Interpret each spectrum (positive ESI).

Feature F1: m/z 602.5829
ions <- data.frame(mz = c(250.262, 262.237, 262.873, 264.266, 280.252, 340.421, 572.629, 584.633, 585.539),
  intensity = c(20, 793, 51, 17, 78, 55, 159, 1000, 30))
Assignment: Ion formula C40H76NO2+; adduct and structure open. This scan alone may not settle the call. Some main peaks are unassigned, so the spectrum may be mixed. It comes off at 60.0 min.

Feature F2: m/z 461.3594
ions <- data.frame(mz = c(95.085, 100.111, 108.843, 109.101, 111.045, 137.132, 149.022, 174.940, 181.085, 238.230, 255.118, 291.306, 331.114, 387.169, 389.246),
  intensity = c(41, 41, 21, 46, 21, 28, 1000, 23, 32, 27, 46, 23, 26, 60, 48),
  annotation = c("C7H11+", NA, NA, "C8H13+", NA, NA, "C8H5O3+", NA, NA, NA, NA, NA, NA, NA, NA))
Assignment: Likely formula C29H48O4 ([M+H]+, ion C29H49O4+). Estimated probability 0.90. It comes off at 60.2 min.
Possible structures for C29H48O4 [M+H]+ (probability): 1-O-decyl 2-O-undecyl benzene-1,2-dicarboxylate, CCCCCCCCCCCOC(=O)c1ccccc1C(=O)OCCCCCCCCCC 16%; 2-henicosoxycarbonylbenzoic acid, CCCCCCCCCCCCCCCCCCCCCOC(=O)c1ccccc1C(=O)O 10%; 2-O-heptan-2-yl 1-O-tetradecyl benzene-1,2-dicarboxylate, CCCCCCCCCCCCCCOC(=O)c1ccccc1C(=O)OC(C)CCCCC 3%; other 71%

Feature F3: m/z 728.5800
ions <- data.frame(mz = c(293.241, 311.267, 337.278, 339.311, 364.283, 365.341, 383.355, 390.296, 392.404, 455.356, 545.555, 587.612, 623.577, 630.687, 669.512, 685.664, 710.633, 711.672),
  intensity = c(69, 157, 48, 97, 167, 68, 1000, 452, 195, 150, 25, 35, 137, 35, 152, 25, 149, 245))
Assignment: Ion formula C45H78NO6+; adduct and structure open. This scan alone may not settle the call. It comes off at 60.4 min.

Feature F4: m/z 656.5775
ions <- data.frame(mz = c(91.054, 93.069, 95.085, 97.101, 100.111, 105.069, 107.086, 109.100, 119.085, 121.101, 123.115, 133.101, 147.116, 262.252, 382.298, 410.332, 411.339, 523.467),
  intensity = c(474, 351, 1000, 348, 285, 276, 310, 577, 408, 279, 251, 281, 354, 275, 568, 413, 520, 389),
  annotation = c("C7H7+", "C7H9+", "C7H11+", "C7H13+", NA, "C8H9+", "C8H11+", "C8H13+", "C9H11+", "C9H13+", "C9H15+", "C10H13+", "C11H15+", "C18H32N+", NA, NA, NA, NA))
Assignment: Ion formula probably C39H78NO6+. This scan alone may not settle the call. Estimated probability 0.75. It comes off at 60.7 min.

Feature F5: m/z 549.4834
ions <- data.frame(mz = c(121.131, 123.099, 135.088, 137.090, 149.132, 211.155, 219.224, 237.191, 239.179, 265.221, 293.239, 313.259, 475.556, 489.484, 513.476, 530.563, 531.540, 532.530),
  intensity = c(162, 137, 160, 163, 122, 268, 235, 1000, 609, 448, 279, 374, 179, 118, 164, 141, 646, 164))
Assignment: Ion formula C35H65O4+; adduct and structure open. This scan alone may not settle the call. It comes off at 61.0 min.

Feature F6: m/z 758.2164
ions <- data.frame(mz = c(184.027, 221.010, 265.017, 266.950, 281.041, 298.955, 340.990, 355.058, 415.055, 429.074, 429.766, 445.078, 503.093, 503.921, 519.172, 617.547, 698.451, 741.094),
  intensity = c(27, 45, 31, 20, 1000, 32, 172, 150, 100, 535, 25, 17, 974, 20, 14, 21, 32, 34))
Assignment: Likely siloxane background ion. This scan alone may not settle the call. Estimated probability 0.93. It comes off at 61.5 min.

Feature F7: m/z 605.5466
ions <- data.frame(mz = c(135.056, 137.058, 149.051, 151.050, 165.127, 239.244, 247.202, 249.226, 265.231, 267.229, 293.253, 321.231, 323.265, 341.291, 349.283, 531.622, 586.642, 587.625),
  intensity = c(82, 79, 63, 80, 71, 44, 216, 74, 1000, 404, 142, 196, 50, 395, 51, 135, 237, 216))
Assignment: Ion formula C39H73O4+; adduct and structure open. This scan alone may not settle the call. It comes off at 61.6 min.

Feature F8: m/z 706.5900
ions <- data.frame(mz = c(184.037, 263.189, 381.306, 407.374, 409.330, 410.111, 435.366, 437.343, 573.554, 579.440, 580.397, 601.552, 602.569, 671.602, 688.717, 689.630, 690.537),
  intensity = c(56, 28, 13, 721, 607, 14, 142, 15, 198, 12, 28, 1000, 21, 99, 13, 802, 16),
  annotation = c(NA, NA, NA, NA, "C25H45O4+", NA, "C24H51O6+", NA, NA, NA, NA, "C40H73O3+", NA, NA, NA, NA, NA))
Assignment: Ion formula C43H80NO6+; adduct and structure open. Class: Glycerolipids. This scan alone may not settle the call. Estimated probability 0.95. It comes off at 61.7 min.

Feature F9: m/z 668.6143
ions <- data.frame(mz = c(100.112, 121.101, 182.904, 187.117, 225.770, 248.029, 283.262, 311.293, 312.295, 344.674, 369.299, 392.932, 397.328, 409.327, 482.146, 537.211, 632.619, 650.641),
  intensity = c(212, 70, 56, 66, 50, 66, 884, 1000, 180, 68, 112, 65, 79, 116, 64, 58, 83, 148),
  annotation = c("C6H14N+", "C9H13+", NA, NA, NA, NA, "C18H35O2+", "C20H39O2+", NA, NA, "C22H41O4+", NA, "C24H45O4+", NA, NA, NA, NA, NA))
Assignment: Tentatively the lipid Cer 41:1;O4 (C41H81NO5, [M+H]+). This scan alone may not settle the call. Estimated probability 0.61. It comes off at 61.7 min.

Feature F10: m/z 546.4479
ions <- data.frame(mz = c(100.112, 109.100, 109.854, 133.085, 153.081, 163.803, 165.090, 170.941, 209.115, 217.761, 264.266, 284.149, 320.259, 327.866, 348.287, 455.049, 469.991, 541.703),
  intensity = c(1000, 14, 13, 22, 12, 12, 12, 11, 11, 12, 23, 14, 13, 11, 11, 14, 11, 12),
  annotation = c("C6H14N+", NA, NA, NA, NA, NA, NA, NA, NA, NA, NA, NA, NA, NA, NA, NA, NA, NA))
Assignment: Ion formula probably C34H60NO4+. Estimated probability 0.64. It comes off at 61.8 min.

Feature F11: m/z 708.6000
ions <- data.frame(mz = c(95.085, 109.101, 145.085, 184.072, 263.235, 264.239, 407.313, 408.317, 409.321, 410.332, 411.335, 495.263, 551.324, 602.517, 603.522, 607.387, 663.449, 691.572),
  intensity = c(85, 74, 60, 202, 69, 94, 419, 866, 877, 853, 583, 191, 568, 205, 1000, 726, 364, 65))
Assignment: Low-mass fragments fit 109.101 C8H13+, 95.085 C7H11+. No confident formula. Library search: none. It comes off at 61.9 min.

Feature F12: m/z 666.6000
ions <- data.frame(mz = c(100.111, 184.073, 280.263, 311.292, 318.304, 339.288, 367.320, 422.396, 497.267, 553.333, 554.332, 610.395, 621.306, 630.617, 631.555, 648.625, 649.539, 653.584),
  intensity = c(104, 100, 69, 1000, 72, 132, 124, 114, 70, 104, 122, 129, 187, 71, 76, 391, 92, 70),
  annotation = c(NA, NA, "C18H34NO+", "C20H39O2+", NA, "C21H39O3+", "C23H43O3+", "C27H52NO2+", NA, NA, NA, NA, NA, NA, NA, NA, NA, NA))
Assignment: Likely formula C41H76O5 ([M+NH4]+, ion C41H80NO5+). Estimated probability 0.80. It comes off at 61.9 min.

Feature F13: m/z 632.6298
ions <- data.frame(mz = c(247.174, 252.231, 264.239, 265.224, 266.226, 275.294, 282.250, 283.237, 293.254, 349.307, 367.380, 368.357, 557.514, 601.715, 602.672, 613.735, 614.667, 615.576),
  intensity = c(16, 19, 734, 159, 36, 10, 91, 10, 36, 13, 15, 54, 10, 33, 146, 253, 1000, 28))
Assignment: Ion formula C42H82NO2+; adduct and structure open. This scan alone may not settle the call. Some main peaks are unassigned, so the spectrum may be mixed. It comes off at 61.9 min.

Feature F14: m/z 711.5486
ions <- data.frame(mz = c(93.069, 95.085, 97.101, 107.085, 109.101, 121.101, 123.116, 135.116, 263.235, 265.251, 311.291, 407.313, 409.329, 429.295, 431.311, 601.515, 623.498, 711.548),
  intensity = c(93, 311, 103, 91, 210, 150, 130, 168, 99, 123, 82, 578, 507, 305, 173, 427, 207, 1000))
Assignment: Low-mass fragments fit 135.116 C10H15+, 123.116 C9H15+, 121.101 C9H13+, 109.101 C8H13+, 107.085 C8H11+, 97.101 C7H13+, 95.085 C7H11+, 93.069 C7H9+. Ranked ion formulas (unconfirmed): C40H75N2O8+, score 0.17. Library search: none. It comes off at 61.9 min.

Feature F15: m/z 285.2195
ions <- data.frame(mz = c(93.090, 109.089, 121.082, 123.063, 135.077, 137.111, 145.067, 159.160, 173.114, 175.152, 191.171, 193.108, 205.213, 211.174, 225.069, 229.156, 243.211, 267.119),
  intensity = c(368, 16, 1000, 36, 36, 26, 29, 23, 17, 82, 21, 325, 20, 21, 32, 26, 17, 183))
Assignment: Ion formula C20H29O+; adduct and structure open. This scan alone may not settle the call. Some main peaks are unassigned, so the spectrum may be mixed. It comes off at 61.9 min.

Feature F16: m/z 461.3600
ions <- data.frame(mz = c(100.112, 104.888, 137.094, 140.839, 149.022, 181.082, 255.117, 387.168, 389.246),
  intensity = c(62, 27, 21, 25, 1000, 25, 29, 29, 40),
  annotation = c(NA, NA, NA, NA, "C8H5O3+", NA, NA, NA, NA))
Assignment: Likely formula C29H48O4 ([M+H]+, ion C29H49O4+). Estimated probability 0.92. It comes off at 62.1 min.
Possible structures for C29H48O4 [M+H]+ (probability): 1-O-decyl 2-O-undecyl benzene-1,2-dicarboxylate, CCCCCCCCCCCOC(=O)c1ccccc1C(=O)OCCCCCCCCCC 16%; 2-henicosoxycarbonylbenzoic acid, CCCCCCCCCCCCCCCCCCCCCOC(=O)c1ccccc1C(=O)O 10%; 2-O-heptan-2-yl 1-O-tetradecyl benzene-1,2-dicarboxylate, CCCCCCCCCCCCCCOC(=O)c1ccccc1C(=O)OC(C)CCCCC 3%; other 71%

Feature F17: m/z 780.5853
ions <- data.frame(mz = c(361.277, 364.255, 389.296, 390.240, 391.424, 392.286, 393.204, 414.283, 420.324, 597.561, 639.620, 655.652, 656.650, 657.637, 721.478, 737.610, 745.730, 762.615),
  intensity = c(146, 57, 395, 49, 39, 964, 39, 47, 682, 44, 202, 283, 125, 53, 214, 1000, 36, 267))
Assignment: Ion formula probably C45H83NO7P+. It comes off at 62.4 min.

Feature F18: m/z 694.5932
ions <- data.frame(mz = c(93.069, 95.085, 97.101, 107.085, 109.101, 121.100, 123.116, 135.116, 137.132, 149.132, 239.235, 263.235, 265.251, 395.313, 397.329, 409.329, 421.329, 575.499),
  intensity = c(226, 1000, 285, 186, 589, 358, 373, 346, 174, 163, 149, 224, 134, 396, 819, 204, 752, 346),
  annotation = c("C7H9+", "C7H11+", "C7H13+", "C8H11+", "C8H13+", "C9H13+", "C9H15+", "C10H15+", "C10H17+", "C11H17+", "C16H31O+", "C18H31O+", "C18H33O+", "C24H43O4+", "C24H45O4+", "C25H45O4+", "C26H45O4+", "C37H67O4+"))
Assignment: Ion formula probably C42H80NO6+. It comes off at 62.6 min.

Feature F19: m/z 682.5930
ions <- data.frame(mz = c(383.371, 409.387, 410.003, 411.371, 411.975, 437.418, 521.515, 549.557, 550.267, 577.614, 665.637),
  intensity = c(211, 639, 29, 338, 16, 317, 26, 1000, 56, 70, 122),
  annotation = c(NA, NA, NA, NA, NA, NA, NA, "C37H73O2+", NA, NA, NA))
Assignment: Ion formula probably C41H80NO6+. Estimated probability 0.50. It comes off at 63.0 min.

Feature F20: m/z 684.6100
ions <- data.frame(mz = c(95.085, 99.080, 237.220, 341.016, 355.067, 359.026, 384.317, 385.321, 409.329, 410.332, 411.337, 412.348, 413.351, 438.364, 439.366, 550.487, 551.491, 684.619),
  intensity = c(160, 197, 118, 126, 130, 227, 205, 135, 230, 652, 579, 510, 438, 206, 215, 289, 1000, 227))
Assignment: Ion formula probably C41H82NO6+. This scan alone may not settle the call. It comes off at 63.1 min.

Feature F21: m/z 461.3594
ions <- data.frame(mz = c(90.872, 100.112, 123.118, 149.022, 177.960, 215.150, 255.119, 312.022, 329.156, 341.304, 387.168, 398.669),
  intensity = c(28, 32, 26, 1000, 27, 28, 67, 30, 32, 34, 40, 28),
  annotation = c(NA, NA, NA, "C8H5O3+", NA, NA, NA, NA, NA, NA, NA, NA))
Assignment: Likely formula C29H48O4 ([M+H]+, ion C29H49O4+). Estimated probability 0.91. It comes off at 63.1 min.
Possible structures for C29H48O4 [M+H]+ (probability): 1-O-decyl 2-O-undecyl benzene-1,2-dicarboxylate, CCCCCCCCCCCOC(=O)c1ccccc1C(=O)OCCCCCCCCCC 16%; 2-henicosoxycarbonylbenzoic acid, CCCCCCCCCCCCCCCCCCCCCOC(=O)c1ccccc1C(=O)O 10%; 2-O-heptan-2-yl 1-O-tetradecyl benzene-1,2-dicarboxylate, CCCCCCCCCCCCCCOC(=O)c1ccccc1C(=O)OC(C)CCCCC 3%; other 71%

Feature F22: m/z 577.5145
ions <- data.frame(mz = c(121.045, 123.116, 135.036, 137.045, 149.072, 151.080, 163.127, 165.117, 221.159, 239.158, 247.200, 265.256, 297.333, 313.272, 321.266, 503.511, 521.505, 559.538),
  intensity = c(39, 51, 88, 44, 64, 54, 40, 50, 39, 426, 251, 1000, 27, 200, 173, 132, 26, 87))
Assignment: Ion formula C37H69O4+; adduct and structure open. This scan alone may not settle the call. It comes off at 63.3 min.

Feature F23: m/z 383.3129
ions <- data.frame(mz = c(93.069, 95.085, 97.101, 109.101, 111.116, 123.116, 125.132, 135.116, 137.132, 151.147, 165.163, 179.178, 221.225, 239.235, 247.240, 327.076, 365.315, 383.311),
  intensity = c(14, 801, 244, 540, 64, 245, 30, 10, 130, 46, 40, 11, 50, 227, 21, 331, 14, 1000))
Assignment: Low-mass fragments fit 165.163 C12H21+, 151.147 C11H19+, 137.132 C10H17+, 123.116 C9H15+, 111.116 C8H15+, 109.101 C8H13+, 97.101 C7H13+, 95.085 C7H11+. No confident formula. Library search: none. It comes off at 63.4 min.

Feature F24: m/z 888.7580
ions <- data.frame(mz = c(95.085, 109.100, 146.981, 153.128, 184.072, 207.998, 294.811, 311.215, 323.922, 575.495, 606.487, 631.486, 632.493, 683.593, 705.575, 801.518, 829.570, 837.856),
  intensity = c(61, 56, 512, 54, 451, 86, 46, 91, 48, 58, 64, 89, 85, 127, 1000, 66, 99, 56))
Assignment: Low-mass fragments fit 109.100 C8H13+, 95.085 C7H11+. No confident formula. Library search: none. It comes off at 63.9 min.

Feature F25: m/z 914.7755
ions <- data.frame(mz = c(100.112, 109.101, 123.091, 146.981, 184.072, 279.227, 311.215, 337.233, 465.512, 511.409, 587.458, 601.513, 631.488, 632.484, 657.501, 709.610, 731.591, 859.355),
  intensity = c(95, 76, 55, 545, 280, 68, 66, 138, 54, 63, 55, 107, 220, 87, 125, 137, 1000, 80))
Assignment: Low-mass fragments fit 123.091 C7H11N2+, 109.101 C8H13+, 100.112 C6H14N+. No confident formula. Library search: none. It comes off at 64.1 min.

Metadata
Source: Mus musculus
Acquired on: LTQ Orbitrap Velos
Study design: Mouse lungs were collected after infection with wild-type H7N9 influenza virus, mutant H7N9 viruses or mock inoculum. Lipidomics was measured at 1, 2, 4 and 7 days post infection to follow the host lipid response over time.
Time: 1 days
Material: lung
Method: lipidomics LC-MS/MS positive mode, LTQ Orbitrap Velos
Study: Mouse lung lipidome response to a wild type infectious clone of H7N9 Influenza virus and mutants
